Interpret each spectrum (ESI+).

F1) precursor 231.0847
85.029 | 147 C4H5O2+
86.061 | 21 C4H8NO+
173.081 | 31 C7H10N4Na+
188.079 | 11 C8H11N3NaO+
208.958 | 10
214.058 | 85 C9H9N3NaO2+
215.062 | 12
231.085 | 1000 precursor
Result: Ion C9H12N4NaO2+, likely [M+Na]+ of C9H12N4O2; structure open. This scan alone may not settle the call. Observed at 0.7 min.

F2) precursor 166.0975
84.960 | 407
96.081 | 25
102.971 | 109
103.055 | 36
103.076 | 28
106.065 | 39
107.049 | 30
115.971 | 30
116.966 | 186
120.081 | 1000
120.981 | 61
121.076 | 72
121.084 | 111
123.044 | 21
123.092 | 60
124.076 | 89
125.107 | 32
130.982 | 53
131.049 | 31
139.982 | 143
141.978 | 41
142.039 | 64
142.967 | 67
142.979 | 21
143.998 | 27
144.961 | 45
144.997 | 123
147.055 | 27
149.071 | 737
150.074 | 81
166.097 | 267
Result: Ion C8H12N3O+, likely [M+H]+ of C8H11N3O; structure open. Observed at 0.7 min.

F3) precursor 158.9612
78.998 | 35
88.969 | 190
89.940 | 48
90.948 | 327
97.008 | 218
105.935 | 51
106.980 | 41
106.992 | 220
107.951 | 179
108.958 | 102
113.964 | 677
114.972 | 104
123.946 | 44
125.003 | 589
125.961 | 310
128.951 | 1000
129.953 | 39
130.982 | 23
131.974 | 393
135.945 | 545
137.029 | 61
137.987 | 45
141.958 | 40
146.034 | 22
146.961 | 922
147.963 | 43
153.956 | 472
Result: Reads as inorganic or metal-containing ion. Observed at 0.8 min.

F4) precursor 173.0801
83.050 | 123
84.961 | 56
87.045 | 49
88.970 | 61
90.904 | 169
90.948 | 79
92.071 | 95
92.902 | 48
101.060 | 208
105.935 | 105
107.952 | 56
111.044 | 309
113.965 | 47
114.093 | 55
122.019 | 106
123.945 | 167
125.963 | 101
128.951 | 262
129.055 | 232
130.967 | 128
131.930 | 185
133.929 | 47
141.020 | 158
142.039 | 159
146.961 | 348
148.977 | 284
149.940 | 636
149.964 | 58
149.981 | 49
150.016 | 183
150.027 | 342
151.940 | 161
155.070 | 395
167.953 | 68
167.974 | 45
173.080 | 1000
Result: Tentative composition C8H13O4+. Much of the strong signal is not assigned to this ion. Observed at 0.8 min.

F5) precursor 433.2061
83.050 | 64 C5H7O+
101.060 | 24
111.044 | 149 C6H7O2+
113.060 | 21
127.075 | 46 C7H11O2+
129.055 | 46 C6H9O3+
155.070 | 1000
156.073 | 101
173.081 | 211 C8H13O4+
217.107 | 154 C10H17O5+
218.110 | 21
261.132 | 27
389.180 | 87 C18H29O9+
433.206 | 345 precursor
Result: [M+H]+ of C20H32O10; best candidate, uncertain: 1,4,7,14,17,20-hexaoxacyclohexacosane-8,13,21,26-tetrone, O=C1CCCCC(=O)OCCOCCOC(=O)CCCCC(=O)OCCOCCO1. Observed at 0.7 min.
Ranked candidates for C20H32O10 [M+H]+: 1,4,7,14,17,20-hexaoxacyclohexacosane-8,13,21,26-tetrone, O=C1CCCCC(=O)OCCOCCOC(=O)CCCCC(=O)OCCOCCO1 (0.67) | other (0.33)

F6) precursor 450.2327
83.050 | 46 C5H7O+
111.046 | 89
129.056 | 32
142.076 | 21
155.070 | 1000
156.076 | 105
173.081 | 257 C8H13O4+
199.098 | 35
217.107 | 199 C10H17O5+
261.135 | 30
345.875 | 25
389.184 | 83
393.839 | 23
433.206 | 910 C20H33O10+
434.210 | 275
Result: [M+NH4]+ of C20H32O10, probably 1,4,7,14,17,20-hexaoxacyclohexacosane-8,13,21,26-tetrone, O=C1CCCCC(=O)OCCOCCOC(=O)CCCCC(=O)OCCOCCO1. Likely class: Carboxylic acids and derivatives. Observed at 0.7 min.
Ranked candidates for C20H32O10 [M+NH4]+: 1,4,7,14,17,20-hexaoxacyclohexacosane-8,13,21,26-tetrone, O=C1CCCCC(=O)OCCOCCOC(=O)CCCCC(=O)OCCOCCO1 (0.74) | other (0.26)

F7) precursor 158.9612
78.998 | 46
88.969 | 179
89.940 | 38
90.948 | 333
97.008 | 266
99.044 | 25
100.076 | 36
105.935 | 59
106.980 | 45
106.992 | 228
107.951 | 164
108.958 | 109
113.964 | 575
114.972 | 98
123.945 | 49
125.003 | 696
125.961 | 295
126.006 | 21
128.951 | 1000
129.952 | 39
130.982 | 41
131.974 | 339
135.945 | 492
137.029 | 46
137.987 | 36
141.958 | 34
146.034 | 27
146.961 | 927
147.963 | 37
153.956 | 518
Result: Reads as inorganic or metal-containing ion. Observed at 0.7 min.

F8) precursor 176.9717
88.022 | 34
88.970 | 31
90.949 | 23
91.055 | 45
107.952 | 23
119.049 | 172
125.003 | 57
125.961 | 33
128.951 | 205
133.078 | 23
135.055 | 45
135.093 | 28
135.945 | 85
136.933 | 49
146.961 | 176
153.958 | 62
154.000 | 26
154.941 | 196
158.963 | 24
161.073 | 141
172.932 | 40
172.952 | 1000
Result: Reads as iron adduct ion (FeC3H7NO4+). Observed at 0.8 min.

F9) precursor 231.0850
85.029 | 190 C4H5O2+
144.102 | 6
173.081 | 36 C7H10N4Na+
188.079 | 12 C8H11N3NaO+
214.058 | 94 C9H9N3NaO2+
215.062 | 13
231.085 | 1000 precursor
Result: Ion C9H12N4NaO2+, likely [M+Na]+ of C9H12N4O2; structure open. This scan alone may not settle the call. Observed at 0.8 min.

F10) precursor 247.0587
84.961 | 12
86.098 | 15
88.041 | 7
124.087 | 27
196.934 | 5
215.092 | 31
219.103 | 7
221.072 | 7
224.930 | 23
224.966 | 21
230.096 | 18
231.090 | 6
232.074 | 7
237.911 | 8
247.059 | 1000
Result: Tentative composition C9H12KN4O2+. Another ion of the same compound would help confirm this. Observed at 0.7 min.

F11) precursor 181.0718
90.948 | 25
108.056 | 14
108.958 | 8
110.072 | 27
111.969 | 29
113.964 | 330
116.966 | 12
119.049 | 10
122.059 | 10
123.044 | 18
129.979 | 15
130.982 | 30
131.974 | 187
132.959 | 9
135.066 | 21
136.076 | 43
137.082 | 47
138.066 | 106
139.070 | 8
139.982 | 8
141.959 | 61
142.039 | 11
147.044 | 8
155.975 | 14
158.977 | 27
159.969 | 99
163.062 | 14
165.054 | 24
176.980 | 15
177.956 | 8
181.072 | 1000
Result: Ion formula C7H9N4O2+; adduct and structure open. Observed at 0.8 min.

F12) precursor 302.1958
81.071 | 45
84.082 | 34
102.092 | 912 C5H12NO+
103.096 | 52
123.117 | 258 C9H15+
124.122 | 35
128.108 | 27
145.049 | 59 C6H9O4+
162.076 | 87 C6H12NO4+
202.110 | 293
203.114 | 33
226.897 | 29
275.030 | 30
302.196 | 1000 precursor
Result: Ion C15H28NO5+, likely [M+H]+ of C15H27NO5; structure open. This scan alone may not settle the call. Observed at 0.7 min.
Ranked candidates for C15H27NO5 [M+H]+: CC1(C)CC(O)CC(C)(C)N1CCOC(=O)CCC(=O)O (0.42) | other (0.58)

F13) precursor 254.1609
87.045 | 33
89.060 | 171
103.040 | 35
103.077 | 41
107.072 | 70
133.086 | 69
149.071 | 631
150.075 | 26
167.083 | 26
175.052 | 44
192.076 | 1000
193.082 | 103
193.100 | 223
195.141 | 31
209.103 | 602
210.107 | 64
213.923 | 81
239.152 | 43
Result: Tentative composition C10H24NO6+. The call may need more than this one scan. Much of the strong signal is not assigned to this ion. Observed at 0.7 min.

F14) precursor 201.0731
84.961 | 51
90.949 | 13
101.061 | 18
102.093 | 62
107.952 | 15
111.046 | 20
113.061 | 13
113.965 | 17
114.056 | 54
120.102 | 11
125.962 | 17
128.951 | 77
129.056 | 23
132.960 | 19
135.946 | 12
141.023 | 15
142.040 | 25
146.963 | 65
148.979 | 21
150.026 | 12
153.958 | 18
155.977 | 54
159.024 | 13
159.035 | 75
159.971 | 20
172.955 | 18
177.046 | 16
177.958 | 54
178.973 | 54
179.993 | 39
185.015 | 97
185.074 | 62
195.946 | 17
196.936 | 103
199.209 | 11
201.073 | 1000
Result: Tentative composition C7H14NaO5+. The call may need more than this one scan. Observed at 0.8 min.

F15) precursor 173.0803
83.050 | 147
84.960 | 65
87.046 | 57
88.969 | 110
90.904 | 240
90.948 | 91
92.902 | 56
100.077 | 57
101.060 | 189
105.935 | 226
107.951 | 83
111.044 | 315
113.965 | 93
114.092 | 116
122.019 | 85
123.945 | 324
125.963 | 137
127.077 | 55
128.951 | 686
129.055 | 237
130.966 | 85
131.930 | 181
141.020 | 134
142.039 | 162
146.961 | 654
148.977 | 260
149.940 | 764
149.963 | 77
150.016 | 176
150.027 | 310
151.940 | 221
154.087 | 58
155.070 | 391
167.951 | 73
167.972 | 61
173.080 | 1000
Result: Tentative composition C8H13O4+. Much of the strong signal is not assigned to this ion. Observed at 0.7 min.

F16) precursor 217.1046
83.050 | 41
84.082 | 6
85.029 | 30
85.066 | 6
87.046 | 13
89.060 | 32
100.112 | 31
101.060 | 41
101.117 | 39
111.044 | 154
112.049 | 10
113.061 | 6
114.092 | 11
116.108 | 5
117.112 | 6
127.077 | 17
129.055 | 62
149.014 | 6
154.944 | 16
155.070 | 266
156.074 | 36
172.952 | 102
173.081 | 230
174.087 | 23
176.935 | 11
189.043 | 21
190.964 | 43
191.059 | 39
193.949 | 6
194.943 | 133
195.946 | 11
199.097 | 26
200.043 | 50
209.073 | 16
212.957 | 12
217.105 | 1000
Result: By mass alone: 89.060 C4H9O2+. Formula: undetermined. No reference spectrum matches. Observed at 0.7 min.

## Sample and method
Organism or sample type: Homo sapiens
Acquired on: Q Exactive
Preparation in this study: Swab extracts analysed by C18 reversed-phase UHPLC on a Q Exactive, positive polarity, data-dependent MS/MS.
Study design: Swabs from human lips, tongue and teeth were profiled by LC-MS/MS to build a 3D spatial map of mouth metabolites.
Material: mouth swab
Method: C18 RP-UHPLC, Q Exactive, positive mode
Dataset: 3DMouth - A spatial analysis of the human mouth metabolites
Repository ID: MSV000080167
